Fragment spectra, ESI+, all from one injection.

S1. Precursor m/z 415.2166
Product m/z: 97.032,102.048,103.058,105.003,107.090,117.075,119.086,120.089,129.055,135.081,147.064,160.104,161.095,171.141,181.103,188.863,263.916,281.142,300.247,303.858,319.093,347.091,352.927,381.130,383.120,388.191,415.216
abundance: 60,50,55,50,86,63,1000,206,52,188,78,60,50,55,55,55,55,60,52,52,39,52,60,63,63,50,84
label: -,-,-,-,-,-,C9H11+,-,-,C9H11O+,-,-,C11H13O+,-,-,-,-,C15H22ClN2O+,-,-,-,-,-,-,-,-,C24H32ClN2O2+ precursor
ID: Best ion formula, uncertain: C24H32ClN2O2+. Eluted at 5.1 min.

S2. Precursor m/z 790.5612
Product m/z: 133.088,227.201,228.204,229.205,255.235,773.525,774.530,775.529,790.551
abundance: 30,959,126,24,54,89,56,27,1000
label: -,-,-,-,-,C38H77O15+ (NH3 lost),-,-,C38H80NO15+ precursor
ID: Likely CCCCCCCCCCCC(=O)OCCOCCOCCOCCOCCOCCOCCOCCOCCOCCOCCOCCOCCO or a close isomer (C38H76O15, [M+NH4]+). Likely class: Fatty Acyls. Eluted at 6.2 min.
Possible structures for C38H76O15 [M+NH4]+ (probability): 72% CCCCCCCCCCCC(=O)OCCOCCOCCOCCOCCOCCOCCOCCOCCOCCOCCOCCOCCO; 28% something else

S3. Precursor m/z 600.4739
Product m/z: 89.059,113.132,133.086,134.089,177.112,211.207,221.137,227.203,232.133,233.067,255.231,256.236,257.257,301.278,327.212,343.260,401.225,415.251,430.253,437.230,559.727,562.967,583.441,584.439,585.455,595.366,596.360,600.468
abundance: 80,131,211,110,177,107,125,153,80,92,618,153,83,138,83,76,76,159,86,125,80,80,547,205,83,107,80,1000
label: C4H9O2+,C8H17+,-,-,-,-,C10H21O5+,-,C14H18NO2+,-,C16H31O2+,-,-,-,-,-,-,C18H39O10+,-,-,-,-,C30H63O10+ (NH3 lost),C29H62NO10+ (CH4 lost),-,-,-,C30H66NO10+ precursor
ID: Best ion formula, uncertain: C30H66NO10+. Eluted at 6.3 min.

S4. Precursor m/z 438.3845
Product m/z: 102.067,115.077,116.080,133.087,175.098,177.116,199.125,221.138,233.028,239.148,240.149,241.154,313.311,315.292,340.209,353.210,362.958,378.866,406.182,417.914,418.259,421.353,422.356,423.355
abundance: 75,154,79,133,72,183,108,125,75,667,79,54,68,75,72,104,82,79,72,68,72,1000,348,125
label: -,C6H11O2+,-,-,-,-,-,-,-,C10H23O6+,-,-,C20H41O2+,-,-,-,-,-,-,-,-,C23H49O6+ (NH3 lost),-,-
ID: C23H52NO6+; most likely C23H48O6 as [M+NH4]+. No structure assigned. Eluted at 6.6 min.
Possible structures for C23H48O6 [M+NH4]+ (probability): 14% 2-[2-[2-[2-(2-tridecoxyethoxy)ethoxy]ethoxy]ethoxy]ethanol, CCCCCCCCCCCCCOCCOCCOCCOCCOCCO; 4% CC(C)CCCCCCCCCCOCCOCCOCCOCCOCCO; 82% something else

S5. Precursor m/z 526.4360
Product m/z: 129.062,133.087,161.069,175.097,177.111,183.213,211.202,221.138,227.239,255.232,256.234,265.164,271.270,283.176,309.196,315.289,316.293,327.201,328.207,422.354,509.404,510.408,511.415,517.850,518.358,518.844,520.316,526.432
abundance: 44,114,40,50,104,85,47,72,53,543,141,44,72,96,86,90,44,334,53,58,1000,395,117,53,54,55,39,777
label: -,-,-,C8H15O4+,-,-,C14H27O+,-,-,C16H31O2+,-,C12H25O6+,-,-,-,-,-,C14H31O8+,-,-,C27H57O8+ (NH3 lost),-,-,-,-,-,-,C27H60NO8+ precursor
ID: Best ion formula, uncertain: C27H60NO8+. This scan alone may not settle the call. Eluted at 6.7 min.
Possible structures for C27H56O8 [M+NH4]+ (probability): 14% CCCCCCCCCCCCCOCCOCCOCCOCCOCCOCCOCCO; 10% CC(C)CCCCCCCCCCOCCOCCOCCOCCOCCOCCOCCO; 76% something else

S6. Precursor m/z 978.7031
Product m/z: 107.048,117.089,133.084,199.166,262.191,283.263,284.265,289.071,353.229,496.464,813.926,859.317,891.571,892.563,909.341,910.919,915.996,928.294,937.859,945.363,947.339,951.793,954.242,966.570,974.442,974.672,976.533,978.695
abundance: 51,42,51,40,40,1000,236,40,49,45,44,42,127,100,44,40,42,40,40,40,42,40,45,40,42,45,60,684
label: C7H7O+,C6H13O2+,-,-,-,C18H35O2+,-,-,C20H33O5+,-,-,-,-,-,-,-,-,-,-,-,-,-,-,-,-,-,-,C52H101NO13P+ precursor
ID: Probably PI 43:2, C52H97O13P, as [M+NH4]+. Eluted at 7.4 min.

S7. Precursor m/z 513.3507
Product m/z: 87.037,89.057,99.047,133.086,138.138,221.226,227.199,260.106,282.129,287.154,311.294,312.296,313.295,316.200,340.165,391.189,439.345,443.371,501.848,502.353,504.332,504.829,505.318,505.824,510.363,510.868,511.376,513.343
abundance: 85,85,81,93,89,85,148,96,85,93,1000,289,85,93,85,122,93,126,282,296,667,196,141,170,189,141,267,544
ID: Best ion formula, uncertain: C30H50NaO5+. Another ion of the same compound would help confirm this. Eluted at 7.9 min.

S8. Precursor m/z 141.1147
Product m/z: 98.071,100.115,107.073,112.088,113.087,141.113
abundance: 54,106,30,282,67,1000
label: C4H8N3+ (C2H5N lost),-,-,C5H10N3+ (CH3N lost),-,C6H13N4+ precursor
ID: Tentatively Methenamine, C1N2CN3CN1CN(C2)C3 (C6H12N4, [M+H]+). Eluted at 9.8 min.
Possible structures for C6H12N4 [M+H]+ (probability): 59% Methenamine, C1N2CN3CN1CN(C2)C3; 7% 1,3,5-triazatricyclo[3.3.1.03,7]nonan-7-amine, NC12CN3CN(CN1C3)C2; 4% 1,3,5,7-tetrazatricyclo[5.1.1.13,5]decane, C1N2CN1CN1CN(C1)C2; 30% something else

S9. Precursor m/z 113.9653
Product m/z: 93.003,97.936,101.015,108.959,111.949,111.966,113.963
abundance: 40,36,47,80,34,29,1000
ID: Reads as inorganic or metal-containing ion. Eluted at 9.9 min.

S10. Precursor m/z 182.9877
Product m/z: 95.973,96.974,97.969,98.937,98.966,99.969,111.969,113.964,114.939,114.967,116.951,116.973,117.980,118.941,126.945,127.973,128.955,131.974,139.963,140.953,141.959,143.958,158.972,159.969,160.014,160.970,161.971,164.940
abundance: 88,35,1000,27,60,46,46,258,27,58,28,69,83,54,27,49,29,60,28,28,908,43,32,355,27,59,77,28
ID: Reads as inorganic or metal-containing ion. Eluted at 10.0 min.

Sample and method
Source: Homo sapiens
Mass spectrometer: maXis
Material: skin swab
Dataset: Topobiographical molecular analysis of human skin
